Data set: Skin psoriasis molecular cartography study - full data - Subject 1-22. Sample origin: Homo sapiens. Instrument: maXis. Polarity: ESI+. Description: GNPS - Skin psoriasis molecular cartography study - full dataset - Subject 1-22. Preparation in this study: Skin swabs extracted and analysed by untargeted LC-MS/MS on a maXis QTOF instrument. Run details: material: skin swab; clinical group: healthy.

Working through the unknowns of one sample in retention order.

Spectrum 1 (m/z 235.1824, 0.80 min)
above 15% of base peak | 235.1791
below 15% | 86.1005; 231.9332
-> Tentative composition C14H23N2O+. A better scan would help confirm this.

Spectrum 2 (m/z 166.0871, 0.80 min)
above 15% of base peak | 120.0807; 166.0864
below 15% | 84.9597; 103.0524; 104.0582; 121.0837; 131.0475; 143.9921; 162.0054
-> Likely Phenylalanine, NC(Cc1ccccc1)C(=O)O (C9H11NO2, [M+H]+). A better scan would help confirm this. (p = 0.78).
Structure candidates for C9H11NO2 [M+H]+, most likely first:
Phenylalanine, NC(Cc1ccccc1)C(=O)O (0.78)
none of these (0.22)
Peaks:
120.0807 = C8H10N+ phenylalanine immonium
166.0864 = C9H12NO2+ precursor

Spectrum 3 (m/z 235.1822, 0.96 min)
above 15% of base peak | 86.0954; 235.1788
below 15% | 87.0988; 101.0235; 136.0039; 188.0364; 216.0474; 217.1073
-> Composition C14H23N2O+; not identified further. A better scan would help confirm this.

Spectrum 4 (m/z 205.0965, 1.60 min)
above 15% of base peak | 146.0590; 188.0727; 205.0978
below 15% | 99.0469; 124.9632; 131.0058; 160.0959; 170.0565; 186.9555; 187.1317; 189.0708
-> Composition C11H13N2O2+; not identified further. A better scan would help confirm this.

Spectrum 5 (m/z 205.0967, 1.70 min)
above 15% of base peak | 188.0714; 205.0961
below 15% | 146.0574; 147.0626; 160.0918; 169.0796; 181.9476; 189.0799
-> [M+H]+ of C11H12N2O2; best candidate, uncertain: Tryptophan, NC(Cc1c[nH]c2ccccc12)C(=O)O. Class: Indoles and derivatives. A better scan would help confirm this. (p = 0.70).
Structure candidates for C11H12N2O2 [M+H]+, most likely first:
Tryptophan, NC(Cc1c[nH]c2ccccc12)C(=O)O (0.70)
2-(1H-indol-3-ylmethylamino)acetic acid, O=C(O)CNCc1c[nH]c2ccccc12 (0.04)
none of these (0.26)
Peaks:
188.0714 = C11H10NO2+ (NH3 lost)
205.0961 = C11H13N2O2+ precursor

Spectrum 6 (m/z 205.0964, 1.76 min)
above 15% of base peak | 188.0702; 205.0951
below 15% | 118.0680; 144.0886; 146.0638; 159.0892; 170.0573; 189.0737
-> Likely Tryptophan, NC(Cc1c[nH]c2ccccc12)C(=O)O (C11H12N2O2, [M+H]+). A better scan would help confirm this. (p = 0.71).
Structure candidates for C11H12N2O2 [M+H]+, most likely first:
Tryptophan, NC(Cc1c[nH]c2ccccc12)C(=O)O (0.71)
none of these (0.29)
Peaks:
188.0702 = C11H10NO2+ (NH3 lost)
205.0951 = C11H13N2O2+ precursor

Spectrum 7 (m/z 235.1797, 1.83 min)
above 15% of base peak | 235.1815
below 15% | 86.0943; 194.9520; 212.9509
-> C14H23N2O+; most likely C14H22N2O as [M+H]+. No structure assigned.

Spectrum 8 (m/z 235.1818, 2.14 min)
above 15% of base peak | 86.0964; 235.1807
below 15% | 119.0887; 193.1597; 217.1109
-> Tentative composition C14H23N2O+. (p = 0.52).
Peaks:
86.0964 = C5H12N+
193.1597 = C13H21O+ (CH2N2 lost)
235.1807 = C14H23N2O+ precursor

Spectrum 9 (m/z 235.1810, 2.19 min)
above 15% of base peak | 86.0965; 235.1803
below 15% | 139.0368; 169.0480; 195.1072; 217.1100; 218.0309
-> C14H23N2O+; most likely C14H22N2O as [M+H]+. No structure assigned. Class: Benzene and substituted derivatives. (p = 0.71).
Peaks:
86.0965 = C5H12N+
235.1803 = C14H23N2O+ precursor

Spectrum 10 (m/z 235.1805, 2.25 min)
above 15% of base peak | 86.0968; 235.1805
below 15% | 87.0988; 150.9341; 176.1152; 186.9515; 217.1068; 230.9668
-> C14H23N2O+; most likely C14H22N2O as [M+H]+. No structure assigned. A better scan would help confirm this. (p = 0.92).
Peaks:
86.0968 = C5H12N+
235.1805 = C14H23N2O+ precursor

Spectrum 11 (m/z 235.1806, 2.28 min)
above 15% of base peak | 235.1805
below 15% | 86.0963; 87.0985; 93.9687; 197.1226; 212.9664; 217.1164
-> C14H23N2O+; most likely C14H22N2O as [M+H]+. No structure assigned. A better scan would help confirm this. (p = 0.92).
Peaks:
86.0963 = C5H12N+
235.1805 = C14H23N2O+ precursor

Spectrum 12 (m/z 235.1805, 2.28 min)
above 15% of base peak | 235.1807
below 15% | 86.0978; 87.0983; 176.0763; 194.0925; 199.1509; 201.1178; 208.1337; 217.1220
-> Composition C14H23N2O+; not identified further. A better scan would help confirm this.

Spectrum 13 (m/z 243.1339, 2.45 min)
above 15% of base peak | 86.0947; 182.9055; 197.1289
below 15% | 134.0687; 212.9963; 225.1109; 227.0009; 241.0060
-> Precursor loses CH2O2 to 197.1289. Candidate ion formulas, none certain: C11H19N2O4+ 0.36.

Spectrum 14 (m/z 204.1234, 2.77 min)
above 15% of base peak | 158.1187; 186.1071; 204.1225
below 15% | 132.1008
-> Composition C9H18NO4+; not identified further.

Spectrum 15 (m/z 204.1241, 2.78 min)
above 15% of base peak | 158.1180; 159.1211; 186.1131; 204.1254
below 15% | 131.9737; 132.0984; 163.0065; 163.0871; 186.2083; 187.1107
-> Precursor loses H2O to 186.1131, CH2O2 to 158.1180. Candidate ion formulas, none certain: C9H18NO4+ 0.85. Top candidate: [M+H]+ of C9H17NO4. Under C9H18NO4+: fragment formulas: 186.1131 C9H16NO3+, 158.1180 C8H16NO2+.

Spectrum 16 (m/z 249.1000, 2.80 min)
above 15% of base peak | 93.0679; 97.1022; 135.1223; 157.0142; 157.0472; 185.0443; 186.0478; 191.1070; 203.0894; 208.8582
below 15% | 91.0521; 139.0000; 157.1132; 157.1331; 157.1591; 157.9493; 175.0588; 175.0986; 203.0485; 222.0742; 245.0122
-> Precursor loses C2H2O3 to 175.0986. Low-mass fragments fit 97.1022 C7H13+.

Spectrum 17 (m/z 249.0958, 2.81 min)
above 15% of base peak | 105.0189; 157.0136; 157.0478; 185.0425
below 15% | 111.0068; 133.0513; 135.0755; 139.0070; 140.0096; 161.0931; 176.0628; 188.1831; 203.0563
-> Tentative composition C10H17O7+. A better scan would help confirm this. Much of the strong signal is not assigned to this ion.

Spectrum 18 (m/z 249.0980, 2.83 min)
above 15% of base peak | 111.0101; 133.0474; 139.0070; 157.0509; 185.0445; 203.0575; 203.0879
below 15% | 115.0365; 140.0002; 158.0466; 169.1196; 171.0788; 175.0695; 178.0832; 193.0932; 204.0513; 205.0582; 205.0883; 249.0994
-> Composition C10H17O7+; not identified further. A better scan would help confirm this.

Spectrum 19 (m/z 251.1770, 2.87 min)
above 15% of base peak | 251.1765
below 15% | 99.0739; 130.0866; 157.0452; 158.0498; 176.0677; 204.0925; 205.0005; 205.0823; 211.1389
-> Tentative composition C14H23N2O2+. A better scan would help confirm this.

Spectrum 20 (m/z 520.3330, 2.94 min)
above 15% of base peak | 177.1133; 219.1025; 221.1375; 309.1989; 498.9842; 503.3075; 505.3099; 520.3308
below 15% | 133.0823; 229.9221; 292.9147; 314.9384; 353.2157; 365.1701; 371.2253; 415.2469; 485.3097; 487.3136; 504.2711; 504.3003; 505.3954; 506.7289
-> Composition C22H50NO12+; not identified further. A better scan would help confirm this.

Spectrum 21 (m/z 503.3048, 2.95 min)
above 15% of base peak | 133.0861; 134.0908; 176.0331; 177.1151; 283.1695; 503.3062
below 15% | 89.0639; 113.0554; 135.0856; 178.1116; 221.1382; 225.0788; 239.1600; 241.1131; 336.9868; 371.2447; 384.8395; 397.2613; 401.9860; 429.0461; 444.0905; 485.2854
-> Composition C22H47O12+; not identified further.

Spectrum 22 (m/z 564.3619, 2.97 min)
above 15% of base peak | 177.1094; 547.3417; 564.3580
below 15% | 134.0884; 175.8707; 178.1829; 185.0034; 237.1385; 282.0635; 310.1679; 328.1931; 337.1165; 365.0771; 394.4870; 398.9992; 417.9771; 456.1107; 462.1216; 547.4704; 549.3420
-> Tentative composition C24H54NO13+. A better scan would help confirm this.
